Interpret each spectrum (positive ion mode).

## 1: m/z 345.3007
strong (>30%): 327.2901 [C20H39O3+ (loss of H2O)]
medium (5-30%): 57.0731 71.0871 95.0856 [C7H11+] 253.2528 [C17H33O+ (loss of C3H8O3)] 271.2654 [C17H35O2+ (loss of C3H6O2)] 328.0810 345.2994 [C20H41O4+ (precursor)]
weak (<5%): 81.0710 85.1011 97.1011 109.1038 123.1171 137.1308 181.0119 262.9813
Interpretation: Tentatively the lipid MG 17:0 (C20H40O4, [M+H]+). Estimated probability 0.62. Eluted at 191 s.

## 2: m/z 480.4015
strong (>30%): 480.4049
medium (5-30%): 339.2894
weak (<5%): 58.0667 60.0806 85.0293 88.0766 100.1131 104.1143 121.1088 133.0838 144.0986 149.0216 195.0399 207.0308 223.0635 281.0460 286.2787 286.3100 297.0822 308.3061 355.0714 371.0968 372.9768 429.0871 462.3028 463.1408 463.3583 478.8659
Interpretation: Candidate ion formulas, none certain: C29H54NO4+, score 0.14. By mass alone: 100.1131 C6H14N+, 85.0293 C4H5O2+. Eluted at 178 s.

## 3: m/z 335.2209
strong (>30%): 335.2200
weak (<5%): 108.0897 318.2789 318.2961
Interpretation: Ion formula probably C20H31O4+. Eluted at 196 s.

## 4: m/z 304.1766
strong (>30%): 113.0605 [C6H9O2+ (loss of C8H17NO4)]
medium (5-30%): 69.0361 287.1506 [C14H23O6+ (loss of NH3)] 304.1784 [C14H26NO6+ (precursor)]
Interpretation: [M+NH4]+ of C14H22O6; a weak lead is C=C(C)C(=O)OCCOCCOCCOC(=O)C(=C)C or something close to it. Class: Carboxylic acids and derivatives. Estimated probability 0.52. Eluted at 191 s.
Possible structures for C14H22O6 [M+NH4]+ (probability): C=C(C)C(=O)OCCOCCOCCOC(=O)C(=C)C 47%; something else 53%

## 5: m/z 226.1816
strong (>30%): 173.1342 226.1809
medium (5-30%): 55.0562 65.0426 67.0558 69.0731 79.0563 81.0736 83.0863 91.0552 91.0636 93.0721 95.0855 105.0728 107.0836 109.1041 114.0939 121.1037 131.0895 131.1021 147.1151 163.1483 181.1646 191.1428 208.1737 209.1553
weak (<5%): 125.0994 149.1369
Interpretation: Ion formula C13H24NO2+; adduct and structure open. This scan alone may not settle the call. Eluted at 188 s.

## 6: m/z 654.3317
strong (>30%): 581.2423 [C29H43O8P2+ (loss of C4H11N)] 637.3042 [C33H51O8P2+ (loss of NH3)]
medium (5-30%): 525.1793 [C25H35O8P2+ (loss of C8H19N)] 654.3306 [C33H54NO8P2+ (precursor)]
weak (<5%): 337.0238 393.0863 469.1164
Interpretation: Ion formula probably C33H54NO8P2+. Estimated probability 0.51. Eluted at 168 s.
Possible structures for C33H50O8P2 [M+NH4]+ (probability): CC(C)(C)c1ccc(OP2(=O)OCC3(CO2)COP(=O)(Oc2ccc(C(C)(C)C)cc2C(C)(C)C)OC3)c(C(C)(C)C)c1 38%; something else 62%

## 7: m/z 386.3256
strong (>30%): 81.0719 95.0866 [C7H11+] 131.0851 [C10H11+] 163.1492 [C12H19+] 173.1331 [C13H17+] 175.1477 [C13H19+] 193.1596 [C13H21O+ (loss of C9H23NO3)] 209.1563 209.1784 228.1953 [C13H26NO2+ (loss of C9H18O2)] 244.1913 [C13H26NO3+ (loss of C9H18O)] 325.3286
medium (5-30%): 67.0568 83.0864 [C6H11+] 93.0712 [C7H9+] 100.1134 [C6H14N+] 107.0853 [C8H11+] 109.1012 [C8H13+] 119.0842 121.1013 [C9H13+] 133.1003 147.1170 [C11H15+] 149.1321 [C11H17+] 191.1449 199.1940 211.1701 [C13H23O2+ (loss of C9H21NO2)] 227.1891 386.3257 [C22H44NO4+ (precursor)]
Interpretation: Ion formula probably C22H44NO4+. This scan alone may not settle the call. Estimated probability 0.76. Eluted at 189 s.

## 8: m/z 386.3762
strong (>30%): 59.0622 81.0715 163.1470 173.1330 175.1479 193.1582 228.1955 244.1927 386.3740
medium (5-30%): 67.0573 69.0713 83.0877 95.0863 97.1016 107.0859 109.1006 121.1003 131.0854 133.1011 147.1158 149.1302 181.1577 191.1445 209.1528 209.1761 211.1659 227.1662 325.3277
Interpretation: By mass alone: 173.1330 C13H17+, 133.1011 C10H13+, 131.0854 C10H11+, 107.0859 C8H11+, 97.1016 C7H13+, 95.0863 C7H11+. Eluted at 199 s.

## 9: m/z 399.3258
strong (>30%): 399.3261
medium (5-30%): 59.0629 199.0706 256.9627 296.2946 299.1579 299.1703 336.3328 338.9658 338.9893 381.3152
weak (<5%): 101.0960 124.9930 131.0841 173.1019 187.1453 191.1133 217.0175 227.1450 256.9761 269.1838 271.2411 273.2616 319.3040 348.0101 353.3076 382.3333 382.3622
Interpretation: Ion formula probably C27H43O2+. Eluted at 189 s.

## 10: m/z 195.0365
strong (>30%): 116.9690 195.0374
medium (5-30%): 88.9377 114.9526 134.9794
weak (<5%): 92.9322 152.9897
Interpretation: Likely inorganic or metal-containing ion. Estimated probability 0.80. Eluted at 193 s.

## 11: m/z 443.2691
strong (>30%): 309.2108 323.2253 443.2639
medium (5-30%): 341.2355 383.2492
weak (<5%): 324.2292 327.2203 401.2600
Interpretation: Candidate ion formulas, none certain: C29H35N2O2+, score 0.34; C20H45O6P2+, score 0.08. Precursor loses C2H4O2 to 383.2492. Eluted at 197 s.

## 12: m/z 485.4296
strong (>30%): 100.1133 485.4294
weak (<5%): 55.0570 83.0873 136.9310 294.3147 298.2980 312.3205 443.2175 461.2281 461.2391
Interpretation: Candidate ion formulas, none certain: C28H57N2O4+, score 0.27. By mass alone: 100.1133 C6H14N+. Eluted at 181 s.

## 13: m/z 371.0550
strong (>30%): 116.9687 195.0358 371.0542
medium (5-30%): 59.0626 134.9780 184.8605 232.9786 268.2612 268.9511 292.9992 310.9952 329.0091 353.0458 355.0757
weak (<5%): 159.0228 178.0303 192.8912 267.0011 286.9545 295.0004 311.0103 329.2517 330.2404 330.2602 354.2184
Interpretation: Likely metal adduct ion. Estimated probability 0.78. Eluted at 192 s.

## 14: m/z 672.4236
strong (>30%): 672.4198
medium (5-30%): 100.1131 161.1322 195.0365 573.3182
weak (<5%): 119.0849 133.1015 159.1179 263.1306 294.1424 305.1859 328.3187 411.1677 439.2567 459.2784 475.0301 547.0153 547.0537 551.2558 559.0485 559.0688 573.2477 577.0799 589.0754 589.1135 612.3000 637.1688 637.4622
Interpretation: Candidate ion formulas, none certain: C35H63NO9P+, score 0.09. By mass alone: 161.1322 C12H17+, 100.1131 C6H14N+. Eluted at 190 s.

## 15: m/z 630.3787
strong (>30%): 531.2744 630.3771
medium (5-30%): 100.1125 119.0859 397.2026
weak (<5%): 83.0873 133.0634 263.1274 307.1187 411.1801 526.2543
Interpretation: By mass alone: 119.0859 C9H11+, 100.1125 C6H14N+. Eluted at 179 s.

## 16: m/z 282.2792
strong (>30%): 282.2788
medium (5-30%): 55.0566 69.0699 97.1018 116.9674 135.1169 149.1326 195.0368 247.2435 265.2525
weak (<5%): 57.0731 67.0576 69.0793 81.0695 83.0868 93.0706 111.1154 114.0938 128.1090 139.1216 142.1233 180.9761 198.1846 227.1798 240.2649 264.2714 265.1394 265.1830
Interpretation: Ion formula C18H36NO+; adduct and structure open. Eluted at 167 s.

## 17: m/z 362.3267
strong (>30%): 327.2909 [C20H39O3+ (loss of H2O + NH3)] 345.3006 [C20H41O4+ (loss of NH3)]
medium (5-30%): 57.0721 95.0866 [C7H11+] 253.2532 [C17H33O+ (loss of C3H11NO3)] 271.2650 [C17H35O2+ (loss of C3H9NO2)] 362.3279 [C20H44NO4+ (precursor)]
weak (<5%): 71.0871 81.0707 85.1017 109.1015 123.1175 235.2434
Interpretation: Probably MG 17:0, C20H40O4, as [M+NH4]+. Estimated probability 0.83. Eluted at 194 s.

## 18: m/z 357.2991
strong (>30%): 247.2441 [C18H31+ (loss of C3H10O4)] 265.2512 339.2880 [C21H39O3+ (loss of H2O)] 357.2991 [C21H41O4+ (precursor)]
medium (5-30%): 67.0579 69.0709 [C5H9+] 79.0533 [C6H7+] 81.0722 83.0873 95.0859 [C7H11+] 97.1010 [C7H13+] 109.1004 [C8H13+] 121.1001 135.1152 149.1330 [C11H17+] 163.1492 [C12H19+ (loss of C9H22O4)] 165.1615 205.1939 254.1508 283.2650 [C18H35O2+ (loss of C3H6O2)] 316.1821 339.3186 340.2830
weak (<5%): 93.0724 111.0861 123.1175 [C9H15+] 139.1153 151.1493 [C11H19+]
Interpretation: Ion formula C21H41O4+; adduct and structure open. Class: Glycerolipids. This scan alone may not settle the call. Estimated probability 0.96. Eluted at 171 s.

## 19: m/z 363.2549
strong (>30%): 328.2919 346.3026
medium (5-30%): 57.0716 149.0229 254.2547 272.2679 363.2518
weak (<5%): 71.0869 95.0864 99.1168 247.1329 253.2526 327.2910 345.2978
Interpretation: Ion formula probably C22H35O4+. Much of the strong signal is not assigned to this ion. Eluted at 196 s.

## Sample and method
Sample origin: Mus musculus
Run details: genotype: wild type; material: sciatic nerve; strain: BKS (C57BLKS/J); treatment: control diet; time: 36 weeks of age; method: QTOF positive mode
Study: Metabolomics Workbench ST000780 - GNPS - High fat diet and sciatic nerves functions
